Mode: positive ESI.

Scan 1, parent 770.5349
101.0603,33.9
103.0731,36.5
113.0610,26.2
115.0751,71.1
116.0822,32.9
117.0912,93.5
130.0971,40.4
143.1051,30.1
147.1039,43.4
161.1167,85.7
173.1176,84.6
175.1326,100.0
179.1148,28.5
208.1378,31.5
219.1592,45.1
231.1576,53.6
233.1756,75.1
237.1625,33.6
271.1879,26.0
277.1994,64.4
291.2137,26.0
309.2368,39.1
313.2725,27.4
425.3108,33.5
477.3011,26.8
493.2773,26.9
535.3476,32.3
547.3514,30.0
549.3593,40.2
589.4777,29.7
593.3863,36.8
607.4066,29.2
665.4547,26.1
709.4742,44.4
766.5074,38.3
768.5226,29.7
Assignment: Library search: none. No formula scored well. Fragments with one fitting formula: 130.0971 C5H12N3O+, 101.0603 C5H9O2+. Observed at 631 s.

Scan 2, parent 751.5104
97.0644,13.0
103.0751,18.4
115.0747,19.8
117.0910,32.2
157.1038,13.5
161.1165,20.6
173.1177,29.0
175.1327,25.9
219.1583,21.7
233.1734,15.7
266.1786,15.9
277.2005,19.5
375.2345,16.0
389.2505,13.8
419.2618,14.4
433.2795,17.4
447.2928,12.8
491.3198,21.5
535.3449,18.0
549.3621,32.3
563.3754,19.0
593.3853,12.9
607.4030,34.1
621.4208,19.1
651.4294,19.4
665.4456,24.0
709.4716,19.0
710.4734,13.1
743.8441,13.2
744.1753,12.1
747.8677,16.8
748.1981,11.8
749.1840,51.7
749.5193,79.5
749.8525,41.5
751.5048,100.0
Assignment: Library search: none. No formula scored well. Observed at 619 s.

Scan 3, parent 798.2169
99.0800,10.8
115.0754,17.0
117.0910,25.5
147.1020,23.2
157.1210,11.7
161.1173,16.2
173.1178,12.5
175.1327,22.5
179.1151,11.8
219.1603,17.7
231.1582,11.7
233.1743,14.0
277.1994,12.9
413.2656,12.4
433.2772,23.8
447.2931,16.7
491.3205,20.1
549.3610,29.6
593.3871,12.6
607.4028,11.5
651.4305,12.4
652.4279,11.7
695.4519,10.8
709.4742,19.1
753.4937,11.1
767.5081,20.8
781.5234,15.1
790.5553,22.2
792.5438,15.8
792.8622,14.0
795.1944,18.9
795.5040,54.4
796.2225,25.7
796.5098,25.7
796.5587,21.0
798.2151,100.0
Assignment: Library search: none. No formula scored well. Fragments with one fitting formula: 147.1020 C7H15O3+. Observed at 616 s.

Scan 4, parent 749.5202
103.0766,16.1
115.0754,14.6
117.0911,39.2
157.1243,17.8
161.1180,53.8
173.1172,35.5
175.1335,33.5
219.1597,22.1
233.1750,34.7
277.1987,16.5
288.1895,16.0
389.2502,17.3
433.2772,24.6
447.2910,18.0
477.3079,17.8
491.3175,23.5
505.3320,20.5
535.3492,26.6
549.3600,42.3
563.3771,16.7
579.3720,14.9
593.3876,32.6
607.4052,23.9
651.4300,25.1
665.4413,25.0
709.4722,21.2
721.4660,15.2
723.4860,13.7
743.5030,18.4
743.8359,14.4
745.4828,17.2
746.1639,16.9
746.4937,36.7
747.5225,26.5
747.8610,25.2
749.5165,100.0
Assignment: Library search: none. No formula scored well. Observed at 618 s.

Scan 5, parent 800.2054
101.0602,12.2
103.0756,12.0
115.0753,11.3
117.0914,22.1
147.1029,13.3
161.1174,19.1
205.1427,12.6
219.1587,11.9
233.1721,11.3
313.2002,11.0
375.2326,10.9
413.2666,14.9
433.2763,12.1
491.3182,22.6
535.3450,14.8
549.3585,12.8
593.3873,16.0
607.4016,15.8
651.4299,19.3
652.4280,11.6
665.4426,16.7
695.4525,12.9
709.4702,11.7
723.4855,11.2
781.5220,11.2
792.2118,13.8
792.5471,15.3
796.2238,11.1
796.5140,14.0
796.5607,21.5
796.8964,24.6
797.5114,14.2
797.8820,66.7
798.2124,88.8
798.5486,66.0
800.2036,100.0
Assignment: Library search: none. No formula scored well. Fragments with one fitting formula: 117.0914 C6H13O2+, 101.0602 C5H9O2+. Observed at 618 s.

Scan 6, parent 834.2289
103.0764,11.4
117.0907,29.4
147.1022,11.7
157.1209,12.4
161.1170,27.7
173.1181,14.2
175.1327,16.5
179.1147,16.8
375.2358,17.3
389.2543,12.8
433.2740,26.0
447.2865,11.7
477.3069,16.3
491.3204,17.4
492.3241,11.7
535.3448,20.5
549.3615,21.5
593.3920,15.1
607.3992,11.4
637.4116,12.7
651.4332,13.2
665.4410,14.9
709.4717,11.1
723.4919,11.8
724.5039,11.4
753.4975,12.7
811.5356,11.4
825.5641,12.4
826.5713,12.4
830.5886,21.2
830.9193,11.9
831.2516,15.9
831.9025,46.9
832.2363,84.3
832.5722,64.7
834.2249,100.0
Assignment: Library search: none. No formula scored well. Fragments with one fitting formula: 147.1022 C7H15O3+, 103.0764 C5H11O2+. Observed at 625 s.

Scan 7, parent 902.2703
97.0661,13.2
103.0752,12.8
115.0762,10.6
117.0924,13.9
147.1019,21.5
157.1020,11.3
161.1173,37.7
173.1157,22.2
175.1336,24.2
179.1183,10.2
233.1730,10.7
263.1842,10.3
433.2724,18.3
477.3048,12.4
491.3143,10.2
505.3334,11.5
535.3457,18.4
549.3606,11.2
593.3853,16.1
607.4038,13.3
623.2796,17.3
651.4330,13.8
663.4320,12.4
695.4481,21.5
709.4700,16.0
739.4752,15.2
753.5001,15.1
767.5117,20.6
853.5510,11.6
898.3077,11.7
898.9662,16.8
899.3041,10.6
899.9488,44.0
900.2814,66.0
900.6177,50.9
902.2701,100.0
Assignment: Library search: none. No formula scored well. Fragments with one fitting formula: 157.1020 C12H13+, 147.1019 C7H15O3+, 115.0762 C6H11O2+. Observed at 649 s.

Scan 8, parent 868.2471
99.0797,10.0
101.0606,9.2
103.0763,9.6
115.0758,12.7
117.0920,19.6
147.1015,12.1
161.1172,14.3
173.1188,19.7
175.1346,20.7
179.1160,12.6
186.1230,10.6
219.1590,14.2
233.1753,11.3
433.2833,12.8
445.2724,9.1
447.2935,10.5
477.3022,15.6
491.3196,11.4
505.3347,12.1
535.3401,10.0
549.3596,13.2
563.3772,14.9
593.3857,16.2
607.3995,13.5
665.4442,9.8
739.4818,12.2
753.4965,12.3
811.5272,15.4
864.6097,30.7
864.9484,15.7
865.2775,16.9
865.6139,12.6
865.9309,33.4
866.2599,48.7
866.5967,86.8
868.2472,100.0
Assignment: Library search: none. No formula scored well. Fragments with one fitting formula: 117.0920 C6H13O2+, 115.0758 C6H11O2+, 103.0763 C5H11O2+, 101.0606 C5H9O2+. Observed at 644 s.

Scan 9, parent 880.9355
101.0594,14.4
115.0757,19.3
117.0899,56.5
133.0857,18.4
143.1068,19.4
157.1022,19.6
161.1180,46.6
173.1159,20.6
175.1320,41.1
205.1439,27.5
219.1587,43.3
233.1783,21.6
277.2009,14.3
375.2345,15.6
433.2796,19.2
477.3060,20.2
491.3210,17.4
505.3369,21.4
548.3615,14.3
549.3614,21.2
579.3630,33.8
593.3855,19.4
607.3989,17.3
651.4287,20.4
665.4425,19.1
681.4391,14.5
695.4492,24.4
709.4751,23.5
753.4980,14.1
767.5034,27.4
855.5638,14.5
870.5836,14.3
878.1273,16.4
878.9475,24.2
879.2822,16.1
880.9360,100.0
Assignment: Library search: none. No formula scored well. Fragments with one fitting formula: 115.0757 C6H11O2+. Observed at 625 s.

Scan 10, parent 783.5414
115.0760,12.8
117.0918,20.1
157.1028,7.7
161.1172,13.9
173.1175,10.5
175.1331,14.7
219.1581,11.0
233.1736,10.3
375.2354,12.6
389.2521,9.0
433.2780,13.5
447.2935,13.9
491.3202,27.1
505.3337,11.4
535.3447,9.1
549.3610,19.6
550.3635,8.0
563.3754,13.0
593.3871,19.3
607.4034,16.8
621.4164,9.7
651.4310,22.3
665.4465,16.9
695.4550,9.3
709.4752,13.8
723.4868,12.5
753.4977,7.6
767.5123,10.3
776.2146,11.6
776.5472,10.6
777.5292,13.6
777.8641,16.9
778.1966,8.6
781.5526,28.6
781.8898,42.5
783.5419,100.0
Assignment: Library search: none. No formula scored well. Fragments with one fitting formula: 117.0918 C6H13O2+, 115.0760 C6H11O2+. Observed at 630 s.

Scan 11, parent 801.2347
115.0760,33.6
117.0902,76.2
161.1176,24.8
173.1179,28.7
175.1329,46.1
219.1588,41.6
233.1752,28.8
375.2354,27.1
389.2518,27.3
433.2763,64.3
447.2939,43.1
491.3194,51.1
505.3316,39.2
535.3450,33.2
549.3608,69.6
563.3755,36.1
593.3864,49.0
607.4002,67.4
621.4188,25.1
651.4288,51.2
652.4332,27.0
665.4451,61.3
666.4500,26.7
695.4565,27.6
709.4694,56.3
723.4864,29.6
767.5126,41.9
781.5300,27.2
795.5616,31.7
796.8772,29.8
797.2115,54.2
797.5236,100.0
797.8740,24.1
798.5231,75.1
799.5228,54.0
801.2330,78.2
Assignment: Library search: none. No formula scored well. Fragments with one fitting formula: 115.0760 C6H11O2+. Observed at 650 s.

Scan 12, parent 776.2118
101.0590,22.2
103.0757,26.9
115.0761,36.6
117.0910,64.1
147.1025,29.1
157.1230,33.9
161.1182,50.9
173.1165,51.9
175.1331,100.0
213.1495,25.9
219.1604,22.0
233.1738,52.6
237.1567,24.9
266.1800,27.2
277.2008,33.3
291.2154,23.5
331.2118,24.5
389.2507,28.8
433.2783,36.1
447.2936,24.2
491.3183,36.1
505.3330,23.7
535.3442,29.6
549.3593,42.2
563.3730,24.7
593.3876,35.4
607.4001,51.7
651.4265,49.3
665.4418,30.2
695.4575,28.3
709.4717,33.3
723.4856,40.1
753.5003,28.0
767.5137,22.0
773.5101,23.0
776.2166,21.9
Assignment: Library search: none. No formula scored well. Fragments with one fitting formula: 157.1230 C9H17O2+, 115.0761 C6H11O2+, 103.0757 C5H11O2+. Observed at 630 s.

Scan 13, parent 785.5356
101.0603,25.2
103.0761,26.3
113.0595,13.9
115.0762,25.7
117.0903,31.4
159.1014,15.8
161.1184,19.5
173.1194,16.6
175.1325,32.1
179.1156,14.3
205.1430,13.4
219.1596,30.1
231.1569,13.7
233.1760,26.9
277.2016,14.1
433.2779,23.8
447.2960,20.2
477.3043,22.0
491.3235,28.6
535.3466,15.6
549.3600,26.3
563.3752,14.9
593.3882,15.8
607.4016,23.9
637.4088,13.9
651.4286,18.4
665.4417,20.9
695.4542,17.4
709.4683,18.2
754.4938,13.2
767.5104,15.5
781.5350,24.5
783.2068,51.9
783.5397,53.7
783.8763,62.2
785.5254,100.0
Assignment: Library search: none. No formula scored well. Precursor loses CH5N to 754.4938. Fragments with one fitting formula: 115.0762 C6H11O2+, 103.0761 C5H11O2+, 101.0603 C5H9O2+. Observed at 625 s.

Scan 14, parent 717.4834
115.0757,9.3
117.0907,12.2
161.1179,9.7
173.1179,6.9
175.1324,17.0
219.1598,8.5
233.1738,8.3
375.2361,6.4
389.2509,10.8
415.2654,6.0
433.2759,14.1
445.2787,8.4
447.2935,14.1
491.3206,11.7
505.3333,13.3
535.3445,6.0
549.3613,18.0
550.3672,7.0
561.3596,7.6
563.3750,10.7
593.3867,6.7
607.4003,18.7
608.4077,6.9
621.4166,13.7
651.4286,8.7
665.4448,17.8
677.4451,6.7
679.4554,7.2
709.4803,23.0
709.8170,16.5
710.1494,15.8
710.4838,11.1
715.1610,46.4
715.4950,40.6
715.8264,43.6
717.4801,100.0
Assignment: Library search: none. No formula scored well. Fragments with one fitting formula: 115.0757 C6H11O2+. Observed at 616 s.

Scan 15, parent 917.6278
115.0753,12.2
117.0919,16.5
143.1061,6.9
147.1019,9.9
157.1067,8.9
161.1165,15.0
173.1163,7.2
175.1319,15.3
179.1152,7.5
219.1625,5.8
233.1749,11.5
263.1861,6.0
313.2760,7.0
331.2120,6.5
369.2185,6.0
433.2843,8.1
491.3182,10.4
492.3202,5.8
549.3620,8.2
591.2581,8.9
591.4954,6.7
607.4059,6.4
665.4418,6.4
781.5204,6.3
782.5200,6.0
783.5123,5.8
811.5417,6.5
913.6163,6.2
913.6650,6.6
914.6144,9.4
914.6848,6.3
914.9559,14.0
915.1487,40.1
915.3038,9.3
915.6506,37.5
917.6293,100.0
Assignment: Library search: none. No formula scored well. Fragments with one fitting formula: 147.1019 C7H15O3+, 117.0919 C6H13O2+. Observed at 644 s.

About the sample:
Organism or sample type: Cyanobacteria
Mass spectrometer: maXis
Study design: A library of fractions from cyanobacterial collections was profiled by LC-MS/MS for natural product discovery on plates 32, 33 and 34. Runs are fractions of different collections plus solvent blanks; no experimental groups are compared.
Data set: Cyanobacteria Plate 32 33 34
